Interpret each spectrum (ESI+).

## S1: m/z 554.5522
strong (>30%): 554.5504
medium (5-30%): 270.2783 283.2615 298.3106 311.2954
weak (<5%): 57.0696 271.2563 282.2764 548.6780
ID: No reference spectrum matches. Formula candidates: C35H72NO3+ (score 0.82, explains 89%). If right, neutral C35H71NO3, [M+H]+. Under C35H72NO3+: fragments: 311.2954 C20H39O2+, 298.3106 C19H40NO+, 283.2615 C18H35O2+, 282.2764 C18H36NO+, 270.2783 C17H36NO+, 57.0696 C4H9+. tR 10.3 min.

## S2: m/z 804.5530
strong (>30%): 804.5493 [precursor]
medium (5-30%): 86.0965 [C5H12N+] 621.4838 745.4748 [C41H71NaO8P+]
weak (<5%): 97.9763 146.9834 [C4H4O4P+] 465.2408 478.2057 502.3312 524.3109 599.5054 746.9828 802.8931
ID: Likely formula C44H80NO8P ([M+Na]+, ion C44H80NNaO8P+). Estimated probability 0.70. tR 10.5 min.

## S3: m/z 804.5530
strong (>30%): 86.0959 [C5H12N+] 146.9807 [C2H5NaO4P+] 621.4820
medium (5-30%): 93.0703 [C7H9+] 95.0856 [C7H11+] 105.0694 [C8H9+] 137.1311 [C10H17+] 211.0921 [C9H16NaO4+] 263.2386 465.2370 599.5013 745.4733 [C41H71NaO8P+] 804.5486 [precursor]
ID: Likely formula C44H80NO8P ([M+Na]+, ion C44H80NNaO8P+). A better scan would help confirm this. Estimated probability 0.89. tR 10.5 min.

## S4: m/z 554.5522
strong (>30%): 554.5500 [precursor]
medium (5-30%): 270.2787 [C17H36NO+] 397.1941
weak (<5%): 283.2601 [C18H35O2+] 298.3075 [C19H40NO+] 311.2971 316.0197 421.3125 467.3161 474.1922 552.0472
ID: Ion formula C35H72NO3+; adduct and structure open. A better scan would help confirm this. Estimated probability 0.97. tR 10.7 min.

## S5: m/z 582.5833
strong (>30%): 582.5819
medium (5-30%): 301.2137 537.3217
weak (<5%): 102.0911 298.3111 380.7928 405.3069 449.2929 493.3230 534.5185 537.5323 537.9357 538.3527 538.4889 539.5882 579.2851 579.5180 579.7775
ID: Ion formula C37H76NO3+; adduct and structure open. A better scan would help confirm this. tR 10.8 min.

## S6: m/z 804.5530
strong (>30%): 86.0960 [C5H12N+] 146.9816 [C2H5NaO4P+] 599.5015 621.4846
medium (5-30%): 71.0733 81.0696 [C6H9+] 94.0716 95.0843 [C7H11+] 135.1151 263.2341 439.2261 443.2574 465.2372 544.5060 600.8290 622.4936
weak (<5%): 466.2331
ID: Likely formula C44H80NO8P ([M+Na]+, ion C44H80NNaO8P+). A better scan would help confirm this. Estimated probability 0.88. tR 10.5 min.

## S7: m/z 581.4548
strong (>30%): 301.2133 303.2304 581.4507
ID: Likely formula C36H62O4 ([M+Na]+, ion C36H62NaO4+). A better scan would help confirm this. Estimated probability 0.88. tR 10.8 min.
Structure candidates for C36H62O4 [M+Na]+, most likely first: FAHFA 18:2/18:2, CCCCCC=CCC=CCCCCCCCC(=O)OC(C=CCC=CCCCCC)CCCCCCC(=O)O (18%); CCCCCC=CCC=CCCCCCCCC(=O)OC(C=CC=CCCCCCCCC(=O)O)CCCCC (9%); not listed (73%)

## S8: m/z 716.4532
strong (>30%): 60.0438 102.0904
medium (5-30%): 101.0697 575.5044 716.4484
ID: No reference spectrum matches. No formula scored well. Small ions: 101.0697 C4H9N2O+, 60.0438 C2H6NO+. tR 10.7 min.

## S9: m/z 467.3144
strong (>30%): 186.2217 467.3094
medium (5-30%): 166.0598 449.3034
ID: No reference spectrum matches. No formula scored well. tR 10.6 min.

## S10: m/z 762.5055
strong (>30%): 120.9650 164.0083 [C2H8NNaO4P+] 599.5004 621.4855
medium (5-30%): 69.0698 [C5H9+] 81.0695 [C6H9+] 93.0691 [C7H9+] 109.1000 [C8H13+] 133.0990 145.9967 [C2H6NNaO3P+] 163.1468 [C12H19+] 245.2229 336.1403 622.4818 639.4927 719.4638 [C39H69NaO8P+]
weak (<5%): 147.1174 [C11H15+] 164.1645
ID: Ion formula C41H74NNaO8P+; adduct and structure open. Estimated probability 0.94. tR 10.2 min.

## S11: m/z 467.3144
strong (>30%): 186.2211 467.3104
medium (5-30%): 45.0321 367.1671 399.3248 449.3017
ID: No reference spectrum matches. No formula scored well. Small ions: 45.0321 C2H5O+. tR 10.7 min.

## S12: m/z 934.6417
strong (>30%): 219.1744 [C15H23O+] 415.1748 [C23H27O7+] 471.2386 527.2999 [C31H43O7+] 563.2263 581.2408 [C32H37O10+] 619.2914
medium (5-30%): 83.0492 [C5H7O+] 149.0603 [C9H9O2+] 150.0622 205.1222 [C13H17O2+] 365.1921 [C20H29O6+] 528.3076 [C34H42NO4+] 582.2411 [C32H38O10+•] 637.2958 [C36H45O10+] 639.4214 [C39H59O7+] 675.3530 731.4148
ID: Tentative composition C56H88NO10+. Estimated probability 0.88. tR 10.5 min.

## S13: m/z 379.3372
strong (>30%): 57.0690 [C4H9+] 69.0691 [C5H9+] 125.1312 [C9H17+] 131.0853 [C10H11+] 145.1006 [C11H13+] 253.1943 [C19H25+] 379.3350 [precursor]
medium (5-30%): 67.0533 [C5H7+] 83.0850 [C6H11+] 117.0692 [C9H9+] 123.1169 [C9H15+] 149.1309 [C11H17+] 163.1468 [C12H19+] 171.1176 [C13H15+] 241.1947 [C18H25+] 287.2743 [C21H35+] 295.2389 [C22H31+] 323.2735 [C24H35+]
ID: Tentative composition C28H43+. Estimated probability 0.84. tR 10.5 min.

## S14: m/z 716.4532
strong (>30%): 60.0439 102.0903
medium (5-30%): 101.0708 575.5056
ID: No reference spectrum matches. No formula scored well. Small ions: 101.0708 C4H9N2O+, 60.0439 C2H6NO+. tR 10.7 min.

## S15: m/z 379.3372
strong (>30%): 69.0690 [C5H9+]
medium (5-30%): 57.0689 [C4H9+] 81.0682 83.0853 [C6H11+] 95.0866 123.1159 [C9H15+] 125.1316 [C9H17+] 133.1024 147.1174 [C11H15+] 163.1481 [C12H19+] 187.1460 309.2560 [C23H33+] 379.3326 [precursor]
weak (<5%): 109.0997 [C8H13+] 148.1209
ID: [M+H-H2O]+ of C28H44O; best candidate, uncertain: Ergosterol, CC(C)C(C)C=CC(C)C1CCC2C3=CC=C4CC(O)CCC4(C)C3CCC21C. Likely class: Steroids and steroid derivatives. A better scan would help confirm this. Estimated probability 0.68. tR 10.5 min.
Structure candidates for C28H44O [M+H-H2O]+, most likely first: Ergosterol, CC(C)C(C)C=CC(C)C1CCC2C3=CC=C4CC(O)CCC4(C)C3CCC21C (68%); not listed (32%)

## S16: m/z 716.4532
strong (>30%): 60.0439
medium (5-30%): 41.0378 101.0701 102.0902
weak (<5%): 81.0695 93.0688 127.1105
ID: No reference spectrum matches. No formula scored well. Small ions: 101.0701 C4H9N2O+, 60.0439 C2H6NO+, 41.0378 C3H5+. tR 10.7 min.

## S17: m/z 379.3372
strong (>30%): 69.0692 [C5H9+]
medium (5-30%): 41.0380 [C3H5+] 43.0533 [C3H7+] 55.0532 [C4H7+] 57.0690 [C4H9+] 81.0693 [C6H9+] 83.0853 [C6H11+] 93.0688 [C7H9+] 95.0843 [C7H11+] 105.0691 [C8H9+] 119.0853 [C9H11+] 145.1006 [C11H13+] 159.1161 [C12H15+]
weak (<5%): 79.0536 [C6H7+] 107.0850 [C8H11+] 117.0696 [C9H9+]
ID: Ion formula C28H43+; adduct and structure open. A better scan would help confirm this. Estimated probability 0.97. tR 10.3 min.
Structure candidates, most likely first: Ergosterol, CC(C)C(C)C=CC(C)C1CCC2C3=CC=C4CC(O)CCC4(C)C3CCC21C as [M+H-H2O]+ (23%); CC(C)C(C)C=CC(C)C1CCC2C3C(O)C=C4CC(O)CCC4(C)C3CCC12C as [M+H-2H2O]+ (7%); CC1=C(C=CC2=CCCC3(C)C2CCC3C(C)C=CC(C)C(C)C)CC(O)CC1 as [M+H-H2O]+ (4%); ergosta-7,22-diene-3beta,6beta-diol, CC(C)C(C)C=CC(C)C1CCC2C3=CC(O)C4CC(O)CCC4(C)C3CCC21C as [M+H-2H2O]+ (3%); not listed (63%)

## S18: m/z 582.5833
strong (>30%): 298.3097 [C19H40NO+] 311.2948 [C20H39O2+]
medium (5-30%): 45.0323 [C2H5O+] 55.0531 [C4H7+] 71.0846 [C5H11+] 83.0846 [C6H11+] 85.1016 [C6H13+] 88.0741 95.0839 98.0961 [C6H12N+] 215.1414 312.2664 316.3158 344.3466 454.3034 582.5768 [precursor]
weak (<5%): 43.0533 [C3H7+] 57.0687 [C4H9+]
ID: Tentative composition C37H76NO3+. Estimated probability 0.52. tR 10.8 min.

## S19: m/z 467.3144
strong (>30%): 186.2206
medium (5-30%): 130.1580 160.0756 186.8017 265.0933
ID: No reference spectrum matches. Formula candidates: C25H43N2O6+ (score 0.15, explains 89%). Small ions: 130.1580 C8H20N+. tR 10.7 min.

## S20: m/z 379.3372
strong (>30%): 57.0696 [C4H9+] 67.0529 [C5H7+] 69.0693 [C5H9+] 81.0693 [C6H9+] 93.0692 [C7H9+] 129.0699 [C10H9+]
medium (5-30%): 41.0375 [C3H5+] 43.0529 [C3H7+] 55.0530 [C4H7+] 83.0846 [C6H11+] 107.0867 119.0857 [C9H11+] 121.1008 [C9H13+] 131.0854 [C10H11+] 135.1154 [C10H15+] 145.1118 159.1151 [C12H15+] 170.1104
ID: Ion formula C28H43+; adduct and structure open. A better scan would help confirm this. Estimated probability 0.96. tR 10.5 min.
Structure candidates, most likely first: Ergosterol, CC(C)C(C)C=CC(C)C1CCC2C3=CC=C4CC(O)CCC4(C)C3CCC21C as [M+H-H2O]+ (23%); CC(C)C(C)C=CC(C)C1CCC2C3C(O)C=C4CC(O)CCC4(C)C3CCC12C as [M+H-2H2O]+ (7%); CC1=C(C=CC2=CCCC3(C)C2CCC3C(C)C=CC(C)C(C)C)CC(O)CC1 as [M+H-H2O]+ (4%); ergosta-7,22-diene-3beta,6beta-diol, CC(C)C(C)C=CC(C)C1CCC2C3=CC(O)C4CC(O)CCC4(C)C3CCC21C as [M+H-2H2O]+ (3%); not listed (63%)

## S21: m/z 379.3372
strong (>30%): 69.0688 [C5H9+] 125.1317 [C9H17+] 379.3360 [precursor]
medium (5-30%): 55.0533 [C4H7+] 57.0691 [C4H9+] 83.0854 [C6H11+] 95.0844 [C7H11+] 107.0841 [C8H11+] 109.1010 [C8H13+] 145.1014 [C11H13+] 159.1152 [C12H15+] 161.1335 253.1940 [C19H25+] 295.2411 [C22H31+] 309.2579 [C23H33+]
weak (<5%): 123.1173 [C9H15+] 131.0844 [C10H11+] 157.1016 [C12H13+]
ID: [M+H-H2O]+ of C28H44O; best candidate, uncertain: Ergosterol, CC(C)C(C)C=CC(C)C1CCC2C3=CC=C4CC(O)CCC4(C)C3CCC21C. Estimated probability 0.70. tR 10.3 min.
Structure candidates for C28H44O [M+H-H2O]+, most likely first: Ergosterol, CC(C)C(C)C=CC(C)C1CCC2C3=CC=C4CC(O)CCC4(C)C3CCC21C (70%); not listed (30%)

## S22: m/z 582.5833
strong (>30%): 582.5809 [precursor]
medium (5-30%): 298.3101 [C19H40NO+] 311.2937 [C20H39O2+]
weak (<5%): 241.2146 [C15H29O2+] 297.0879 449.5279 519.4769 578.8287 579.0946 579.8351
ID: Tentative composition C37H76NO3+. Estimated probability 0.65. tR 10.7 min.

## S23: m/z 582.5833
strong (>30%): 582.5810 [precursor]
medium (5-30%): 298.3108 [C19H40NO+] 301.2127 302.2155 311.2944 [C20H39O2+]
weak (<5%): 57.0688 [C4H9+] 88.0762 [C4H10NO+] 186.2217 [C12H28N+] 187.2258 303.2255 451.6759 505.3835 551.5353 [C36H71O3+]
ID: Ion formula C37H76NO3+; adduct and structure open. A better scan would help confirm this. Estimated probability 0.93. tR 10.8 min.

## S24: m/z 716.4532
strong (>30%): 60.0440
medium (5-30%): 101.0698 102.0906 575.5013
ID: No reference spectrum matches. No formula scored well. Small ions: 101.0698 C4H9N2O+, 60.0440 C2H6NO+. tR 10.7 min.

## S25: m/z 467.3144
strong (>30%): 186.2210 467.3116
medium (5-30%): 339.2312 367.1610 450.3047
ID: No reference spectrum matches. Formula candidates: C25H43N2O6+ (score 0.11, explains 74%). tR 10.6 min.

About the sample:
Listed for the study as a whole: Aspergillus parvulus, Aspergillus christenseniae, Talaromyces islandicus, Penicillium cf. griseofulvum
Acquired on: 6545 Q-TOF LC/MS
Dataset: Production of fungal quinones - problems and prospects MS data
